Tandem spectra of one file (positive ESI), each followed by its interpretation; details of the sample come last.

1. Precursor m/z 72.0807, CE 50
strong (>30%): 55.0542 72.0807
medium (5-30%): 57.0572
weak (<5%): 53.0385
Composition C4H10N+; not identified further. RT 13.2 min.
Peak formulas, by exact mass: 72.0807 = precursor | 55.0542 = C4H7+ (NH3 lost)

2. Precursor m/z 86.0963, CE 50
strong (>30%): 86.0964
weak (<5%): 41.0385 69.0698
Composition C5H12N+; not identified further. May be an in-source fragment. RT 13.2 min.
Peak formulas, by exact mass: 86.0964 = precursor | 69.0698 = C5H9+ (NH3 lost) | 41.0385 = C3H5+ (C2H7N lost)

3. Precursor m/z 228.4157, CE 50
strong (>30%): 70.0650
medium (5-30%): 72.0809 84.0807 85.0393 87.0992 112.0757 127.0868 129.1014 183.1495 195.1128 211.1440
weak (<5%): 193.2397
No confident match or formula. RT 13.2 min.

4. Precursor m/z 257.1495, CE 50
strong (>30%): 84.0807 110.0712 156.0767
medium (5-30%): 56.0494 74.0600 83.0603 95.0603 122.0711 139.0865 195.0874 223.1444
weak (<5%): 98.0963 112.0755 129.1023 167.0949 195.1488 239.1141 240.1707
Composition C12H21N2O4+; not identified further. A better scan would help confirm this. The spectrum may be mixed. RT 13.2 min.

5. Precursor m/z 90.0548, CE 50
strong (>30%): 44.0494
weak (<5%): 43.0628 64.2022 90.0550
C3H8NO2+; most likely C3H7NO2 as [M+H]+. No structure assigned. A better scan would help confirm this. RT 13.2 min.
Peak formulas, by exact mass: 90.0550 = precursor | 44.0494 = C2H6N+ (CH2O2 lost)
Candidates for C3H7NO2 [M+H]+, with the chance of each: Alanine, CC(N)C(=O)O 31% | beta-Alanine, NCCC(=O)O 3% | Sarcosine, CNCC(=O)O 3% | none of these 63%

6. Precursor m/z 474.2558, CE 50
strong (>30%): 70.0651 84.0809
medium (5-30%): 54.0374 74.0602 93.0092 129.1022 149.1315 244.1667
Small ions: 129.1022 C6H13N2O+, 84.0809 C5H10N+, 74.0602 C3H8NO+, 70.0651 C4H8N+. RT 13.2 min.

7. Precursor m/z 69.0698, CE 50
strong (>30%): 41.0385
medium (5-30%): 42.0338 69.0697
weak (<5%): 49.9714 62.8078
Ion formula probably C5H9+. May be an in-source fragment. RT 13.2 min.
Peak formulas, by exact mass: 69.0697 = precursor | 41.0385 = C3H5+ (C2H4 lost)

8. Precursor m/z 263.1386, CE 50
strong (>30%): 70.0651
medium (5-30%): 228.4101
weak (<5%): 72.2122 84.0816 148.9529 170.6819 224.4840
C14H19N2O3+; most likely C14H18N2O3 as [M+H]+. No structure assigned. RT 13.2 min.
Peak formulas, by exact mass: 84.0816 = C5H10N+ | 70.0651 = C4H8N+

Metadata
Sample origin: Escherichia coli
Instrument: Thermo Orbitrap Exploris 240
Time: 4 h
Material: culture supernatant
Strain: clinical isolate
Dose: 4x MIC
Data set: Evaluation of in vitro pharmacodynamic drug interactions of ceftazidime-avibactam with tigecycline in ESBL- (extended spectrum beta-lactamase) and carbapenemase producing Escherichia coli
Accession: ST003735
